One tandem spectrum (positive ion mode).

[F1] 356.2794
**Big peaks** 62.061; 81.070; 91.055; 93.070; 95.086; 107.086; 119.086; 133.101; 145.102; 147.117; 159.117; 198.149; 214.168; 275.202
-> Best ion formula, uncertain: C20H38NO4+. This scan alone may not settle the call. Retention 9.4 min.
Assigned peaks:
- m/z 275.202 C18H27O2+ loss of C2H11NO2
- m/z 198.149 C11H20NO2+
- m/z 159.117 C12H15+
- m/z 147.117 C11H15+
- m/z 145.102 C11H13+
- m/z 133.101 C10H13+
- m/z 119.086 C9H11+
- m/z 107.086 C8H11+
- m/z 95.086 C7H11+
- m/z 93.070 C7H9+
- m/z 91.055 C7H7+
- m/z 81.070 C6H9+
- m/z 62.061 C2H8NO+

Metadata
Instrument: Q Exactive
Run details: material: Burger; extract: methanol-water 4:1; method: reverse phase C18, positive ESI, Q Exactive
Dataset: Burger ingredients common human diet
Accession: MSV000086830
